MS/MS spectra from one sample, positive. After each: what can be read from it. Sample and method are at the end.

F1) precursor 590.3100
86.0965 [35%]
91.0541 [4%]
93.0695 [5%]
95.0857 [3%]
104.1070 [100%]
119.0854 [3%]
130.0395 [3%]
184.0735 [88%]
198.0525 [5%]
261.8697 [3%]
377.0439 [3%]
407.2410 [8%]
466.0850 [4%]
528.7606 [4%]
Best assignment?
Ion formula probably C28H49NO10P+. Observed at 255 s.
Peak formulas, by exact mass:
  86.0965 = C5H12N+
  93.0695 = C7H9+
  104.1070 = C5H14NO+
  184.0735 = C5H15NO4P+
  198.0525 = C5H13NO5P+

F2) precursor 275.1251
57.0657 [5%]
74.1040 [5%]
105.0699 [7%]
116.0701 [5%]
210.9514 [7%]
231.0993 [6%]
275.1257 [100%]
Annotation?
Ion formula probably C14H20NaO4+. Observed at 257 s.

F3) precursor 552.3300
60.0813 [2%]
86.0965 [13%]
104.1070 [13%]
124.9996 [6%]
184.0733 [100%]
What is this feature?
A weak lead: LPC 18:2;O2, C26H50NO9P, [M+H]+. Observed at 257 s.
Peak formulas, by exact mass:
  86.0965 = C5H12N+
  104.1070 = C5H14NO+
  124.9996 = C2H6O4P+
  184.0733 = C5H15NO4P+

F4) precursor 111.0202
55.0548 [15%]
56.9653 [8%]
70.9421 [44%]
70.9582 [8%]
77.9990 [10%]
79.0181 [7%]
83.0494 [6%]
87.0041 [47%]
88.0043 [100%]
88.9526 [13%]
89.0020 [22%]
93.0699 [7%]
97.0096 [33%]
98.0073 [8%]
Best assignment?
No formula scored well. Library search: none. Observed at 258 s.

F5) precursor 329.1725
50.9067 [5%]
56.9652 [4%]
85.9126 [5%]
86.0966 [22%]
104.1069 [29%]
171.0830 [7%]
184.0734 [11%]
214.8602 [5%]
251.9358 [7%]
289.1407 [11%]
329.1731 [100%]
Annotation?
By mass alone: 104.1069 C5H14NO+, 86.0966 C5H12N+. Often a marker: 104.1069 (choline); isomers are possible. No formula scored well. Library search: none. Observed at 258 s.

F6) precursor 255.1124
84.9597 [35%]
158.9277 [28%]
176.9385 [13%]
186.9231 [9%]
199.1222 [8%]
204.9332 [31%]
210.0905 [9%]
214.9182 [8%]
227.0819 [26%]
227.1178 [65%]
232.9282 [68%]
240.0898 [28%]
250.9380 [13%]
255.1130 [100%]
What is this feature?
Composition C15H15N2O2+; not identified further. This scan alone may not settle the call. Observed at 260 s.

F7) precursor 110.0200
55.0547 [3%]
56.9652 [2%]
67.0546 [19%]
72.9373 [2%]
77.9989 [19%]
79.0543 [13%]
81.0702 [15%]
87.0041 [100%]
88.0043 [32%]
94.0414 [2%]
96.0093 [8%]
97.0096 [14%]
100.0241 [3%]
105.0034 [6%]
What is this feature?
Probably not a sample metabolite as such: magnesium adduct ion, MgC2H4N3O+. Observed at 260 s.

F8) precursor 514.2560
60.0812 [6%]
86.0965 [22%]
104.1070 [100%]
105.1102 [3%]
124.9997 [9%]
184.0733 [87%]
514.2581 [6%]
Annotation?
Ranked ion formulas (unconfirmed): C25H41NO8P+ (85% of fragment height); C30H37NNaO5+ (85% of fragment height). If right, neutral C25H40NO8P, [M+H]+. Assuming C25H41NO8P+: assigned ions: 184.0733 C5H15NO4P+, 124.9997 C2H6O4P+, 104.1070 C5H14NO+, 86.0965 C5H12N+, 60.0812 C3H10N+. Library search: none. Observed at 260 s.

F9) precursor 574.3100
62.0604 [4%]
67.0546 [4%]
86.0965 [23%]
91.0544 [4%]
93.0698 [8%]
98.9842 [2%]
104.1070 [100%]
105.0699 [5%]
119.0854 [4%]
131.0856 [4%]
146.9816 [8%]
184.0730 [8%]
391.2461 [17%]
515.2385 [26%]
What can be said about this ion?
A weak lead: LPC 18:2;O2, C26H50NO9P, [M+Na]+. Observed at 261 s.
Peak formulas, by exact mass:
  86.0965 = C5H12N+
  91.0544 = C7H7+
  93.0698 = C7H9+
  104.1070 = C5H14NO+
  105.0699 = C8H9+
  119.0854 = C9H11+
  146.9816 = C2H5NaO4P+
  391.2461 = C21H36NaO5+
  515.2385 = C23H41NaO9P+ (loss of C3H9N)

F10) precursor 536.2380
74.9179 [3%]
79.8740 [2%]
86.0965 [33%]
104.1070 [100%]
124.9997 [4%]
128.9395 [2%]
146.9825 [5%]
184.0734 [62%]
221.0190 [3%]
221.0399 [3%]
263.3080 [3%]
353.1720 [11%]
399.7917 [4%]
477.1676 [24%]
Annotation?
By mass alone: 104.1070 C5H14NO+, 86.0965 C5H12N+. Often a marker: 104.1070 (choline); isomers are possible. Ranked ion formulas (unconfirmed): C29H34N3O7+ (70% of fragment height). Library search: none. Observed at 262 s.

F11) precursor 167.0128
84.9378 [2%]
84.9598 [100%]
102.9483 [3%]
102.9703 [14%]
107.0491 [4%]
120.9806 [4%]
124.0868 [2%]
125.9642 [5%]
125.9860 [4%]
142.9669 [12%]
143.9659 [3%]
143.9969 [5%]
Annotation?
Reads as inorganic or metal-containing ion. Observed at 262 s.

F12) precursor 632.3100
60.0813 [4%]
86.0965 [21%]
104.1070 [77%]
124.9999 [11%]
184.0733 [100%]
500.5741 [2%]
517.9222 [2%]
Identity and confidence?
A weak lead: LPC 24:7, C32H52NO7P, [M+K]+. Observed at 262 s.
Peak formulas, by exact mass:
  86.0965 = C5H12N+
  104.1070 = C5H14NO+

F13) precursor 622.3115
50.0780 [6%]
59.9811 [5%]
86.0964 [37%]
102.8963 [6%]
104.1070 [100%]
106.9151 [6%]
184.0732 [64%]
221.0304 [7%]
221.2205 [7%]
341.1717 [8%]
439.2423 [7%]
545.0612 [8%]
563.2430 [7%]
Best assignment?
A weak lead: PC 22:5;O, C30H50NO9P, [M+Na]+. Observed at 263 s.
Peak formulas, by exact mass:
  86.0964 = C5H12N+
  104.1070 = C5H14NO+
  439.2423 = C18H41NaO8P+

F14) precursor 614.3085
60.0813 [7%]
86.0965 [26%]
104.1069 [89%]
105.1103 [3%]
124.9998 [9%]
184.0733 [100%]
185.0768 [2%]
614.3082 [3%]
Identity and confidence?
Ion formula probably C30H49NO10P+. Class: Glycerophospholipids. Observed at 265 s.
Peak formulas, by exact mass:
  60.0813 = C3H10N+
  86.0965 = C5H12N+
  104.1069 = C5H14NO+
  124.9998 = C2H6O4P+
  184.0733 = C5H15NO4P+
  614.3082 = C30H49NO10P+ precursor

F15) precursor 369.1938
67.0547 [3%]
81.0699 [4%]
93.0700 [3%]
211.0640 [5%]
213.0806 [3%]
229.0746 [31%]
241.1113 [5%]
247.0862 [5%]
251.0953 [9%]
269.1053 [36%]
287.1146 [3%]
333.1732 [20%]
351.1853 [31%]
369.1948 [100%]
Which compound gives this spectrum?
Neutral losses: 2 H2O to 333.1732. By mass alone: 93.0700 C7H9+, 81.0699 C6H9+, 67.0547 C5H7+. No formula scored well. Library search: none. Observed at 265 s.

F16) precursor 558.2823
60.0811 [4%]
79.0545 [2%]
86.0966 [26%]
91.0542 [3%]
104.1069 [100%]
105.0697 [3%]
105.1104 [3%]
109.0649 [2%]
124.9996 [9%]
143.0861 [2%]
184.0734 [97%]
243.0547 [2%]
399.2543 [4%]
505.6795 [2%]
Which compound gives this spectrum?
Ranked ion formulas (unconfirmed): C27H45NO9P+ (88% of fragment height); C32H41NNaO6+ (88% of fragment height). If right, neutral C27H44NO9P, [M+H]+. Assuming C27H45NO9P+: peaks explained: 399.2543 C25H35O4+, 184.0734 C5H15NO4P+, 124.9996 C2H6O4P+, 104.1069 C5H14NO+, 86.0966 C5H12N+, 60.0811 C3H10N+. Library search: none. Observed at 267 s.

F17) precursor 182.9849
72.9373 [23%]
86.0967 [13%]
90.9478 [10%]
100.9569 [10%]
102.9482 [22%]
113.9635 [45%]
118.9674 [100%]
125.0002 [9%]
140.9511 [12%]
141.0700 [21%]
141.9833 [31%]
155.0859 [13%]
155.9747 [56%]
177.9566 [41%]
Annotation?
Reads as inorganic or metal-containing ion. Observed at 268 s.

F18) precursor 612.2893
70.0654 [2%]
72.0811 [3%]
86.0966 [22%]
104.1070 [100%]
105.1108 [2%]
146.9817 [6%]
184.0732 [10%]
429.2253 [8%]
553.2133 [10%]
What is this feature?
Ion formula probably C28H48NNaO10P+. Observed at 269 s.
Peak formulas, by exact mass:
  86.0966 = C5H12N+
  104.1070 = C5H14NO+
  146.9817 = C2H5NaO4P+

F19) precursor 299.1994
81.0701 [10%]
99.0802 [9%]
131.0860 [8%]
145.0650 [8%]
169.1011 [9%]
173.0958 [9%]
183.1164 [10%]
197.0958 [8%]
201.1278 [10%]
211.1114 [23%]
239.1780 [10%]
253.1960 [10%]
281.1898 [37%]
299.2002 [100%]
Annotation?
Ion formula probably C20H27O2+. Observed at 270 s.
Peak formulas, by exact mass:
  81.0701 = C6H9+
  99.0802 = C6H11O+
  131.0860 = C10H11+
  145.0650 = C10H9O+
  169.1011 = C13H13+
  173.0958 = C12H13O+
  183.1164 = C14H15+
  197.0958 = C14H13O+
  201.1278 = C14H17O+ (loss of C6H10O)
  211.1114 = C15H15O+ (loss of C5H12O)
  253.1960 = C19H25+ (loss of CH2O2)
  281.1898 = C20H25O+ (loss of H2O)
  299.2002 = C20H27O2+ precursor
Ranked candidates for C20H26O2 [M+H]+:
  CC1=C2CCC3C(=C2CCC1=O)C=CC1(C)C3CCC1(C)O: 0.16
  Dimethyltrienolone, CC1CC2=CC(=O)CCC2=C2C=CC3(C)C(CCC3(C)O)C21: 0.05
  something else: 0.79

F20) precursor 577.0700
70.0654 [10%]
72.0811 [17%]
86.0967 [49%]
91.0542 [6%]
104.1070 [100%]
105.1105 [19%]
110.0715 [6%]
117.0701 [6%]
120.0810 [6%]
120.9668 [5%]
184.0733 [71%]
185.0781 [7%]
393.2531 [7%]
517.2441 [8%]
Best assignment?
By mass alone: 120.0810 C8H10N+, 117.0701 C9H9+, 110.0715 C5H8N3+, 104.1070 C5H14NO+, 91.0542 C7H7+, 86.0967 C5H12N+, 72.0811 C4H10N+, 70.0654 C4H8N+. Often a marker: 104.1070 (choline); isomers are possible. No formula scored well. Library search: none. Observed at 270 s.

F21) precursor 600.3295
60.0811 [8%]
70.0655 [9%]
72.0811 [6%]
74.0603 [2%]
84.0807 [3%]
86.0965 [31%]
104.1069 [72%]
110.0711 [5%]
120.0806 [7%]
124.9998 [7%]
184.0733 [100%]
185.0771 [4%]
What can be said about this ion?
C30H51NO9P+; most likely C30H50NO9P as [M+H]+. No structure assigned. Class: Glycerophospholipids. Observed at 271 s.
Peak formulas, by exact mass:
  60.0811 = C3H10N+
  70.0655 = C4H8N+
  72.0811 = C4H10N+
  86.0965 = C5H12N+
  104.1069 = C5H14NO+
  120.0806 = C8H10N+
  124.9998 = C2H6O4P+
  184.0733 = C5H15NO4P+

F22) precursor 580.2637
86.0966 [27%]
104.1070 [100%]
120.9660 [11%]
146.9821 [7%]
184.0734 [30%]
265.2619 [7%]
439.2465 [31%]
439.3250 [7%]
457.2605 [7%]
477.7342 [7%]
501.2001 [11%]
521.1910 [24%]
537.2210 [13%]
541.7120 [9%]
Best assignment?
Neutral losses: C3H9N to 521.1910, C2H8NO4P to 439.2465. By mass alone: 104.1070 C5H14NO+, 86.0966 C5H12N+. Often a marker: 104.1070 (choline); isomers are possible. No formula scored well. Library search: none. Observed at 275 s.

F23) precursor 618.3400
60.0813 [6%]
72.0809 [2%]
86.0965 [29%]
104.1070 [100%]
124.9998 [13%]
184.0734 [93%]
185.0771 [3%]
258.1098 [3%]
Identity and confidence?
C30H53NO10P+; most likely C30H52NO10P as [M+H]+. No structure assigned. Class: Glycerophospholipids. Observed at 277 s.
Peak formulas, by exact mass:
  60.0813 = C3H10N+
  86.0965 = C5H12N+
  104.1070 = C5H14NO+
  124.9998 = C2H6O4P+
  184.0734 = C5H15NO4P+

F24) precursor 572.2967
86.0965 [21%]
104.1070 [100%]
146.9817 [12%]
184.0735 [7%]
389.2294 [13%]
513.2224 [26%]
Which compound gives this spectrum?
Ion formula probably C26H48NNaO9P+. Observed at 277 s.
Peak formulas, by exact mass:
  86.0965 = C5H12N+
  104.1070 = C5H14NO+
  146.9817 = C2H5NaO4P+
  513.2224 = C23H39NaO9P+ (loss of C3H9N)

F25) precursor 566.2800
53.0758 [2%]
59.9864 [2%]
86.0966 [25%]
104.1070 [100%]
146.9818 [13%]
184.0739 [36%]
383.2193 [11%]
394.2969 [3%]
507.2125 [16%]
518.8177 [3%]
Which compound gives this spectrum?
By mass alone: 104.1070 C5H14NO+, 86.0966 C5H12N+. Often a marker: 104.1070 (choline); isomers are possible. No formula scored well. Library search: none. Observed at 277 s.

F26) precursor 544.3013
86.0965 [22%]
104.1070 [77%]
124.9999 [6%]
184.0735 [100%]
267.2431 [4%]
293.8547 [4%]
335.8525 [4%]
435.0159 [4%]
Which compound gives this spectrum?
By mass alone: 104.1070 C5H14NO+, 86.0965 C5H12N+. Often a marker: 104.1070 (choline); isomers are possible. Ranked ion formulas (unconfirmed): C29H42N3O7+ (75% of fragment height). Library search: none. Observed at 278 s.

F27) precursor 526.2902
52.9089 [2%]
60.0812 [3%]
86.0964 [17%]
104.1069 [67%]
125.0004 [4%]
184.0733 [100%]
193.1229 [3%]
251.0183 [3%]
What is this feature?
Ranked ion formulas (unconfirmed): C25H46NNaO7P+ (95% of fragment height); C29H40N3O6+ (89% of fragment height). If right, neutral C25H46NO7P, [M+Na]+. Assuming C25H46NNaO7P+: main product ions: 104.1069 C5H14NO+, 86.0964 C5H12N+. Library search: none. Observed at 279 s.

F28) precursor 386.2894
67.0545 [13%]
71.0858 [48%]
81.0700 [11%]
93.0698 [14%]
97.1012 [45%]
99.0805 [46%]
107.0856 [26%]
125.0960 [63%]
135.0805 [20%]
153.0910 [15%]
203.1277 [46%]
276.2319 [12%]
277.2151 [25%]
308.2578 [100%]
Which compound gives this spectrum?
Ion formula probably C21H40NO5+. This ion alone may not settle the call. Observed at 280 s.
Peak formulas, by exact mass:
  67.0545 = C5H7+
  71.0858 = C5H11+
  81.0700 = C6H9+
  93.0698 = C7H9+
  97.1012 = C7H13+
  99.0805 = C6H11O+
  107.0856 = C8H11+
  125.0960 = C8H13O+
  135.0805 = C9H11O+
  153.0910 = C9H13O2+
  203.1277 = C10H19O4+
  276.2319 = C18H30NO+
  308.2578 = C19H34NO2+ (loss of C2H6O3)

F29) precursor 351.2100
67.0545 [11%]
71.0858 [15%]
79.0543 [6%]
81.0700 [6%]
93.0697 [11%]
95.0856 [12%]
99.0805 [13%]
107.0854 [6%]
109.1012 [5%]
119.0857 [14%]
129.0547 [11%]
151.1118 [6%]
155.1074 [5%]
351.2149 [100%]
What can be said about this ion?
By mass alone: 155.1074 C9H15O2+, 151.1118 C10H15O+, 129.0547 C6H9O3+, 119.0857 C9H11+, 109.1012 C8H13+, 107.0854 C8H11+, 99.0805 C6H11O+, 95.0856 C7H11+, 93.0697 C7H9+, 81.0700 C6H9+, 79.0543 C6H7+, 71.0858 C5H11+, 67.0545 C5H7+. Ranked ion formulas (unconfirmed): C19H31N2O2S+ (86% of fragment height). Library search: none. Observed at 281 s.

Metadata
Organism or sample type: Mus musculus
Acquired on: Q Exactive
Preparation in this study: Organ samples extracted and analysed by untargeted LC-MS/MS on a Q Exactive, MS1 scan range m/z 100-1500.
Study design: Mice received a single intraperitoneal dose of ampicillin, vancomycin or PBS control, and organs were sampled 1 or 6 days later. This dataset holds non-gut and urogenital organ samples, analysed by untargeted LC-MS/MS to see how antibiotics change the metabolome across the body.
Sex: female
Material: heart
Title: ABX 3D Mouse Plates 22-28
Tags: 3DMouse
